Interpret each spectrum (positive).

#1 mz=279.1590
95.086 14 C7H11+
107.085 11 C8H11+
109.101 19 C8H13+
121.102 12 C9H13+
149.023 100 C8H5O3+
153.040 11
187.150 7
201.046 43
219.057 32
222.773 9
261.172 10
Which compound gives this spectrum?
C16H23O4+; most likely C16H22O4 as [M+H]+. No structure assigned. Estimated probability 0.95. Elutes at 4.1 min.
Candidates for C16H22O4 [M+H]+, with the chance of each: Dibutyl phthalate, CCCCOC(=O)c1ccccc1C(=O)OCCCC, p=30% | Diisobutyl phthalate, CC(C)COC(=O)c1ccccc1C(=O)OCC(C)C, p=7% | something else, p=63%

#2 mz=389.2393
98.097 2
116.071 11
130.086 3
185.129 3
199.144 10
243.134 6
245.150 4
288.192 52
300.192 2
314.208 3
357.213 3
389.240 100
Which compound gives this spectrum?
Small ions: 130.086 C6H12NO2+, 116.071 C5H10NO2+. Ranked ion formulas (unconfirmed): C17H33N4O6+ (score 0.27, explains 100%). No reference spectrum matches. Elutes at 4.1 min.

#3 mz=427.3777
91.937 4
95.960 5
101.060 54 C5H9O2+
111.044 100 C6H7O2+
122.163 4
129.055 69 C6H9O3+
133.898 5
166.119 4
227.177 5
269.213 6
314.762 5
326.809 4
352.810 4
What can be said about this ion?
C26H51O4+; most likely C26H50O4 as [M+H]+. No structure assigned. Estimated probability 0.98. Elutes at 4.2 min.
Candidates for C26H50O4 [M+H]+, with the chance of each: bis(8-methylnonyl) hexanedioate, CC(C)CCCCCCCOC(=O)CCCCC(=O)OCCCCCCCC(C)C, p=21% | didecyl hexanedioate, CCCCCCCCCCOC(=O)CCCCC(=O)OCCCCCCCCCC, p=8% | bis(5-methyl-2-propan-2-ylhexyl) hexanedioate, CC(C)CCC(COC(=O)CCCCC(=O)OCC(CCC(C)C)C(C)C)C(C)C, p=3% | something else, p=68%

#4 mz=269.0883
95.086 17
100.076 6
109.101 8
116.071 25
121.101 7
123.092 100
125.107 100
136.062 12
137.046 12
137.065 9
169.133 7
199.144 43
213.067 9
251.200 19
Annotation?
Neutral losses: C5H8O4 to 137.046. Small ions: 137.046 C5H5N4O+, 136.062 C5H6N5+, 125.107 C7H13N2+, 123.092 C7H11N2+, 121.101 C9H13+, 116.071 C5H10NO2+, 100.076 C5H10NO+, 95.086 C7H11+. No formula scored well. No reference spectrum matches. Elutes at 4.2 min.

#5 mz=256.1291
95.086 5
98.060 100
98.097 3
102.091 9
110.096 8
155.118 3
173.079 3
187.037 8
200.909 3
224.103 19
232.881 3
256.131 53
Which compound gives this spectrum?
Neutral losses: CH4O to 224.103. Ranked ion formulas (unconfirmed): C11H18N3O4+ (score 0.83, explains 66%). Top candidate: [M+H]+ of C11H17N3O4. Under C11H18N3O4+: fragment formulas: 224.103 C10H14N3O3+, 110.096 C7H12N+, 102.091 C5H12NO+, 98.060 C5H8NO+, 95.086 C7H11+. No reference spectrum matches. Elutes at 4.3 min.

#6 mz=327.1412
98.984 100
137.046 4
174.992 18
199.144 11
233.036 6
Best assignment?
Tentative composition C14H24NaO7+. The call may need more than this one scan. Estimated probability 0.64. Elutes at 4.4 min.

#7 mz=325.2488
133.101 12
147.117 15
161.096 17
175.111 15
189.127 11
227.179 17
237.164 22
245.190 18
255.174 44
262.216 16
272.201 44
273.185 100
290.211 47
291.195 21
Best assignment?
Neutral losses: H2O + NH3 to 290.211. Small ions: 147.117 C11H15+, 133.101 C10H13+. Ranked ion formulas (unconfirmed): C18H33N2O3+ (score 0.44, explains 64%). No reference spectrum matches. Elutes at 4.5 min.

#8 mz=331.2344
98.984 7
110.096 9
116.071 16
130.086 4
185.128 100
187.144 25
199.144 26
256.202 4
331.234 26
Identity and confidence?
Small ions: 116.071 C5H10NO2+, 110.096 C7H12N+. Ranked ion formulas (unconfirmed): C15H31N4O4+ (score 0.11, explains 93%). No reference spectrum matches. Elutes at 4.9 min.

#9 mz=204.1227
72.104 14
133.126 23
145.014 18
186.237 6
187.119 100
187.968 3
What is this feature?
Tentative composition C9H18NO4+. Elutes at 5.1 min.

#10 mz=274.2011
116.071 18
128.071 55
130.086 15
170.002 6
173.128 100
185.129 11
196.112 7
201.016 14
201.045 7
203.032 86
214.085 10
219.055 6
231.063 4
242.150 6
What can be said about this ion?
Small ions: 130.086 C6H12NO2+, 128.071 C6H10NO2+, 116.071 C5H10NO2+. No formula scored well. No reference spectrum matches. Elutes at 5.1 min.

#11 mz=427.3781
101.060 63 C5H9O2+
111.044 100 C6H7O2+
129.055 59 C6H9O3+
177.078 3
178.802 4
231.112 4
258.013 4
275.842 4
309.892 4
358.708 4
Identity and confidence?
C26H51O4+; most likely C26H50O4 as [M+H]+. No structure assigned. Estimated probability 0.99. Elutes at 5.2 min.
Candidates for C26H50O4 [M+H]+, with the chance of each: bis(8-methylnonyl) hexanedioate, CC(C)CCCCCCCOC(=O)CCCCC(=O)OCCCCCCCC(C)C, p=21% | didecyl hexanedioate, CCCCCCCCCCOC(=O)CCCCC(=O)OCCCCCCCCCC, p=8% | bis(5-methyl-2-propan-2-ylhexyl) hexanedioate, CC(C)CCC(COC(=O)CCCCC(=O)OCC(CCC(C)C)C(C)C)C(C)C, p=3% | something else, p=68%

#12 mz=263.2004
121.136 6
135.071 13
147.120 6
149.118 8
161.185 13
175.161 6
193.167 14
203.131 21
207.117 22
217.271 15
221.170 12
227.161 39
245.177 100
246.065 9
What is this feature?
Ion formula C17H27O2+; adduct and structure open. This scan alone may not settle the call. Much of the strong signal is not assigned to this ion. Elutes at 5.9 min.

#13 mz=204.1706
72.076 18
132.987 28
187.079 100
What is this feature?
Ion formula C9H22N3O2+; adduct and structure open. This scan alone may not settle the call. Much of the strong signal is not assigned to this ion. Elutes at 6.1 min.

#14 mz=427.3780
98.075 3
101.060 50 C5H9O2+
111.044 100 C6H7O2+
127.912 3
128.056 3
129.054 64 C6H9O3+
147.065 5 C6H11O4+
154.002 3
193.240 4
203.949 4
269.209 6
397.319 3
Identity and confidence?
C26H51O4+; most likely C26H50O4 as [M+H]+. No structure assigned. Estimated probability 0.99. Elutes at 6.3 min.
Candidates for C26H50O4 [M+H]+, with the chance of each: bis(8-methylnonyl) hexanedioate, CC(C)CCCCCCCOC(=O)CCCCC(=O)OCCCCCCCC(C)C, p=21% | didecyl hexanedioate, CCCCCCCCCCOC(=O)CCCCC(=O)OCCCCCCCCCC, p=8% | bis(5-methyl-2-propan-2-ylhexyl) hexanedioate, CC(C)CCC(COC(=O)CCCCC(=O)OCC(CCC(C)C)C(C)C)C(C)C, p=3% | something else, p=68%

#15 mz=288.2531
106.086 100 C4H12NO2+
177.067 5
178.071 16
227.200 44 C14H27O2+
270.243 5 C16H32NO2+
288.253 14 C16H34NO3+ precursor
Which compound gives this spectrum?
[M+H]+ of C16H33NO3; probably Lauryl diethanolamide, CCCCCCCCCCCC(=O)N(CCO)CCO or a near isomer. Estimated probability 0.83. Elutes at 6.5 min.
Candidates for C16H33NO3 [M+H]+, with the chance of each: Lauryl diethanolamide, CCCCCCCCCCCC(=O)N(CCO)CCO, p=43% | something else, p=57%

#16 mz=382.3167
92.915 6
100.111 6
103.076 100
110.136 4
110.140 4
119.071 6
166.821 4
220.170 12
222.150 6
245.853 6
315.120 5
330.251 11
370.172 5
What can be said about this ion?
Small ions: 119.071 C5H11O3+, 103.076 C5H11O2+, 100.111 C6H14N+. No formula scored well. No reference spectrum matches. Elutes at 7.0 min.

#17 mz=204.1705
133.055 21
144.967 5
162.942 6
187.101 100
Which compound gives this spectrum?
Ion formula C9H22N3O2+; adduct and structure open. This scan alone may not settle the call. Much of the strong signal is not assigned to this ion. Elutes at 7.2 min.

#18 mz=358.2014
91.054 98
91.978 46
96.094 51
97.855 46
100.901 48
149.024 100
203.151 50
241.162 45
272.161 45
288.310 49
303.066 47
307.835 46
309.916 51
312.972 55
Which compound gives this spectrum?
Tentative composition C21H28NO4+. Elutes at 7.3 min.

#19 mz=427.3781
101.060 48 C5H9O2+
111.044 100 C6H7O2+
120.946 4
129.055 62 C6H9O3+
147.065 6 C6H11O4+
177.022 3
254.885 4
269.213 9
362.422 3
378.183 3
Identity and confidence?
C26H51O4+; most likely C26H50O4 as [M+H]+. No structure assigned. Estimated probability 0.99. Elutes at 7.3 min.
Candidates for C26H50O4 [M+H]+, with the chance of each: bis(8-methylnonyl) hexanedioate, CC(C)CCCCCCCOC(=O)CCCCC(=O)OCCCCCCCC(C)C, p=21% | didecyl hexanedioate, CCCCCCCCCCOC(=O)CCCCC(=O)OCCCCCCCCCC, p=8% | bis(5-methyl-2-propan-2-ylhexyl) hexanedioate, CC(C)CCC(COC(=O)CCCCC(=O)OCC(CCC(C)C)C(C)C)C(C)C, p=3% | something else, p=68%

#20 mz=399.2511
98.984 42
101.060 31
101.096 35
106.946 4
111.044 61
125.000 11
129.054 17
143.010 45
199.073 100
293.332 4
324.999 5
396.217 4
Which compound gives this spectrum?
Small ions: 111.044 C6H7O2+, 101.096 C6H13O+, 101.060 C5H9O2+. Ranked ion formulas (unconfirmed): C18H40O7P+ (score 0.23, explains 86%). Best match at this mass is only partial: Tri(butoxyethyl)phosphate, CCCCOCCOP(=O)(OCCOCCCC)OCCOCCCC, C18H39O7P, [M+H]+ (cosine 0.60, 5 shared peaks). Elutes at 7.5 min.

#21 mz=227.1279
95.086 94 C7H11+
97.102 22 C7H13+
107.086 25 C8H11+
109.101 100 C8H13+
121.101 49 C9H13+
123.117 32 C9H15+
135.117 45 C10H15+
149.133 33 C11H17+
151.147 28
171.116 31
191.105 22
191.179 91
209.152 65
209.190 40
Identity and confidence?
C12H19O4+; most likely C12H18O4 as [M+H]+. No structure assigned. Estimated probability 0.76. Elutes at 7.6 min.

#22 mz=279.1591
95.086 16 C7H11+
109.101 9 C8H13+
121.101 11 C9H13+
123.080 7 C8H11O+
123.117 11 C9H15+
135.117 7 C10H15+
137.096 7 C9H13O+
137.133 8 C10H17+
147.117 5 C11H15+
149.023 100 C8H5O3+
173.131 5
201.046 7
243.212 8
261.219 10
What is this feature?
C16H23O4+; most likely C16H22O4 as [M+H]+. No structure assigned. Class: Benzene and substituted derivatives. Estimated probability 0.95. Elutes at 8.2 min.
Candidates for C16H22O4 [M+H]+, with the chance of each: Dibutyl phthalate, CCCCOC(=O)c1ccccc1C(=O)OCCCC, p=30% | Diisobutyl phthalate, CC(C)COC(=O)c1ccccc1C(=O)OCC(C)C, p=10% | MEHP, CCCCC(CC)COC(=O)c1ccccc1C(=O)O, p=4% | something else, p=56%

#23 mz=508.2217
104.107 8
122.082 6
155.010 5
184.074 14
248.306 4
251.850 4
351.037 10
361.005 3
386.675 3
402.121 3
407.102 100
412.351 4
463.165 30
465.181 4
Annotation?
Neutral losses: C2H7N to 463.165. Small ions: 122.082 C4H12NO3+, 104.107 C5H14NO+. No formula scored well. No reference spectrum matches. Elutes at 8.3 min.

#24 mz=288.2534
106.086 100 C4H12NO2+
177.067 4
178.071 15
227.200 36 C14H27O2+
270.242 5 C16H32NO2+
288.252 19 C16H34NO3+ precursor
Best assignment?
[M+H]+ of C16H33NO3; probably Lauryl diethanolamide, CCCCCCCCCCCC(=O)N(CCO)CCO or a near isomer. Class: Fatty Acyls. Estimated probability 0.83. Elutes at 8.9 min.
Candidates for C16H33NO3 [M+H]+, with the chance of each: Lauryl diethanolamide, CCCCCCCCCCCC(=O)N(CCO)CCO, p=43% | something else, p=57%

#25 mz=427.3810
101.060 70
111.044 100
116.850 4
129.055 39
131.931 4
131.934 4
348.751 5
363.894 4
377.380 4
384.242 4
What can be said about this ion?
Small ions: 129.055 C6H9O3+, 111.044 C6H7O2+, 101.060 C5H9O2+. No formula scored well. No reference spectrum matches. Elutes at 9.0 min.

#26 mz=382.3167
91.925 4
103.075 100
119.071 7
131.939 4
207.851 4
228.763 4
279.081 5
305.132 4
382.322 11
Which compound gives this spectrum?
Small ions: 119.071 C5H11O3+, 103.075 C5H11O2+. No formula scored well. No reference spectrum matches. Elutes at 9.1 min.

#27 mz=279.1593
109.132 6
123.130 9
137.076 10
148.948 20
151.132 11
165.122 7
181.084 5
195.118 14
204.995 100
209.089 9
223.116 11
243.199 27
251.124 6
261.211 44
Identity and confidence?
Ion formula C16H23O4+; adduct and structure open. This scan alone may not settle the call. Much of the strong signal is not assigned to this ion. Elutes at 9.3 min.

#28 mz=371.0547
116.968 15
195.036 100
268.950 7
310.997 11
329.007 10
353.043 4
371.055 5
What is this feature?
Likely metal adduct ion. Estimated probability 0.78. Elutes at 9.3 min.

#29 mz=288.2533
106.086 100 C4H12NO2+
178.071 10
227.201 31 C14H27O2+
270.243 4
288.253 50 C16H34NO3+ precursor
What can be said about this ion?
[M+H]+ of C16H33NO3; probably Lauryl diethanolamide, CCCCCCCCCCCC(=O)N(CCO)CCO or a near isomer. Estimated probability 0.83. Elutes at 9.9 min.
Candidates for C16H33NO3 [M+H]+, with the chance of each: Lauryl diethanolamide, CCCCCCCCCCCC(=O)N(CCO)CCO, p=43% | something else, p=57%

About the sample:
Sample origin: Mus musculus
Instrument: LTQ Orbitrap Velos Pro
Sample: material: lung; method: lipidomics LC-MS/MS positive mode, LTQ Orbitrap Velos Pro; time: 2 days
Data set: Mouse lung lipidomics response to a wild type infectious clone of H7N9 Influenza virus and mutants
Keywords: omics, lipidomics, H7N9
MassIVE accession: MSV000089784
